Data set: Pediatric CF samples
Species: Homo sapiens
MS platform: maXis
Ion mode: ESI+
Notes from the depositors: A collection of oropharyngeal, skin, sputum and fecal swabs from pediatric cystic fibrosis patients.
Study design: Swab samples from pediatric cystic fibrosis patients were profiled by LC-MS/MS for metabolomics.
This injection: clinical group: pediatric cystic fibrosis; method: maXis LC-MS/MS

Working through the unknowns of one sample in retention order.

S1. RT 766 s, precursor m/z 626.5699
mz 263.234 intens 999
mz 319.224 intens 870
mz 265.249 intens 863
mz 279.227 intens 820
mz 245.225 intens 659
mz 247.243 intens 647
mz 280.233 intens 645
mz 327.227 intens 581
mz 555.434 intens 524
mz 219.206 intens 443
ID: Best ion formula, uncertain: C38H76NO5+. This scan alone may not settle the call. Much of the strong signal is not assigned to this ion.

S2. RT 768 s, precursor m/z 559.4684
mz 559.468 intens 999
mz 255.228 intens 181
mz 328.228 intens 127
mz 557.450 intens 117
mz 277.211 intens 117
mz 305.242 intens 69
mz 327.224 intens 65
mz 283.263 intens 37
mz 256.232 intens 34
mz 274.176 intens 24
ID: Best ion formula, uncertain: C34H64NaO4+. This ion alone may not settle the call.

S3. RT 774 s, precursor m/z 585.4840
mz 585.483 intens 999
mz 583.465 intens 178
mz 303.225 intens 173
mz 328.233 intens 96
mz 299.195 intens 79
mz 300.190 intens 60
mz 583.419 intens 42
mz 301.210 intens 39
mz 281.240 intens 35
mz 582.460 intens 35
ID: Best ion formula, uncertain: C36H66NaO4+. This scan alone may not settle the call.

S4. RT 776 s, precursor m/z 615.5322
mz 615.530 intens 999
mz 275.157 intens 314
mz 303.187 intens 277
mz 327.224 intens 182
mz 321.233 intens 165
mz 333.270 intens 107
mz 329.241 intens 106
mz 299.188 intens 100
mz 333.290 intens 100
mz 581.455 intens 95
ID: Best ion formula, uncertain: C38H72NaO4+. This scan alone may not settle the call. Much of the strong signal is not assigned to this ion.

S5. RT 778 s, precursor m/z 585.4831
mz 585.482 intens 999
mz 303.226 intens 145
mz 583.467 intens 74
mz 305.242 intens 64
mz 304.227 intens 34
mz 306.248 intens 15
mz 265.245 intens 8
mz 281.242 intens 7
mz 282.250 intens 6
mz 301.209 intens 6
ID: Best ion formula, uncertain: C36H66NaO4+. This scan alone may not settle the call.

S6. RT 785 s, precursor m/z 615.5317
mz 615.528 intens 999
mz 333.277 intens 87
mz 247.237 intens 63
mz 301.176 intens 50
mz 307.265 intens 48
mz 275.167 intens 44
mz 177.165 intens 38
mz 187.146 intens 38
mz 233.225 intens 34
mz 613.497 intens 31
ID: Best ion formula, uncertain: C38H72NaO4+. This ion alone may not settle the call.

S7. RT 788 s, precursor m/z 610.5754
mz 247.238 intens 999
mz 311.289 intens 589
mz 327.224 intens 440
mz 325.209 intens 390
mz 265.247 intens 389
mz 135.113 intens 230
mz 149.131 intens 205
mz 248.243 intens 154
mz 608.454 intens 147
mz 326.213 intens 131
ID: Ion formula C38H76NO4+; adduct and structure open. Much of the strong signal is not assigned to this ion.

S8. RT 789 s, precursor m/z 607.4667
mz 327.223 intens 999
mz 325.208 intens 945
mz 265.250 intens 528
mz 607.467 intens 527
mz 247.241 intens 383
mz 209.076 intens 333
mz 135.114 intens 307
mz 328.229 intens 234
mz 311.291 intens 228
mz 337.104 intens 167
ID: Best ion formula, uncertain: C38H64NaO4+. Much of the strong signal is not assigned to this ion.

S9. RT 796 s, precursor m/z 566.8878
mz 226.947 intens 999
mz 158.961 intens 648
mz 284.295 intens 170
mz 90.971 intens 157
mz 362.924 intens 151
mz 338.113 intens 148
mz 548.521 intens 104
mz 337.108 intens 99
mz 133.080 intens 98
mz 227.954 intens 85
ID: Reads as inorganic or metal-containing ion. This scan alone may not settle the call. Confidence 0.73.

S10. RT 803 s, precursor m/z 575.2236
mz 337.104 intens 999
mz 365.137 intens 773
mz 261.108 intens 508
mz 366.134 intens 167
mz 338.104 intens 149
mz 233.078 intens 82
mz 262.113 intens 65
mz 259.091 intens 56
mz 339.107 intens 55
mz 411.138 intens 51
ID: Likely formula C31H36O9 ([M+Na]+, ion C31H36NaO9+). Confidence 0.78.
Assigned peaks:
- 233.078: C11H14NaO4+
- 261.108: C13H18NaO4+
- 411.138: C21H24NaO7+

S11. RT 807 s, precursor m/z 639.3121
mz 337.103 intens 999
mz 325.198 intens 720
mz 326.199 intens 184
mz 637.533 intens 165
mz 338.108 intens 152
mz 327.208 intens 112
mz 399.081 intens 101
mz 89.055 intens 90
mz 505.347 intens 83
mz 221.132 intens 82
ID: Best ion formula, uncertain: C34H48NaO10+. Confidence 0.57.
Assigned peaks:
- 221.132: C17H17+
- 325.198: C16H30NaO5+
- 337.103: C18H18NaO5+

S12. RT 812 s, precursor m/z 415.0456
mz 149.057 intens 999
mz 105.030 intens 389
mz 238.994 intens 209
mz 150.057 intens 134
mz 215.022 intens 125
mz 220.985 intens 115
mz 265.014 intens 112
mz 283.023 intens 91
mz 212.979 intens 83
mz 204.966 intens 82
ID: [M+H]+ of C15H15ClN4O6S, probably CCOC(=O)c1ccccc1S(=O)(=O)NC(=O)Nc1nc(Cl)cc(OC)n1. Confidence 0.83.
Assigned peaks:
- 105.030: C2H5N2O3+
- 149.057: C7H7N3O+•
- 150.057: C5H12NO2S+
- 238.994: C5H6ClN3O6+•
- 265.014: C7H10ClN4O3S+
- 283.023: C10H8ClN4O4+
Structure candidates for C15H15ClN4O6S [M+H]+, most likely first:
- 83% CCOC(=O)c1ccccc1S(=O)(=O)NC(=O)Nc1nc(Cl)cc(OC)n1
- 17% not listed

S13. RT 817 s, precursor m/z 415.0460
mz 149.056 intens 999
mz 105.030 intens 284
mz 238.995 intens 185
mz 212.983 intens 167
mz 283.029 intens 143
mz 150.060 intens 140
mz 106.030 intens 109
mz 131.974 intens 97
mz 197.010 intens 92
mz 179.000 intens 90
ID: Likely formula C15H15ClN4O6S ([M+H]+, ion C15H16ClN4O6S+). Confidence 0.72.
Assigned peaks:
- 105.030: C2H5N2O3+
- 149.056: C4H9N2O4+
- 238.995: C8H4ClN4O3+
Structure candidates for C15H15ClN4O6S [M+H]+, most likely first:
- 47% CCOC(=O)c1ccccc1S(=O)(=O)NC(=O)Nc1nc(Cl)cc(OC)n1
- 53% not listed

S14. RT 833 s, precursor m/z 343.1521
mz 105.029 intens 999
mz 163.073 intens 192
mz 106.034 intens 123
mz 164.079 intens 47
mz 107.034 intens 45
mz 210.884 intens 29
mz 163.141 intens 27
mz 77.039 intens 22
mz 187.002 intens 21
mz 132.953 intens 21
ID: Ion formula C20H23O5+; adduct and structure open. Much of the strong signal is not assigned to this ion.

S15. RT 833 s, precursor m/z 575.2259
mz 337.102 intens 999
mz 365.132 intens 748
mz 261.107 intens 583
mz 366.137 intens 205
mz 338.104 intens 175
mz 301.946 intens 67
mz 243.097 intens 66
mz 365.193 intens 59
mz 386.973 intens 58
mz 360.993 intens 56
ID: Best ion formula, uncertain: C31H36NaO9+. This scan alone may not settle the call. Much of the strong signal is not assigned to this ion.
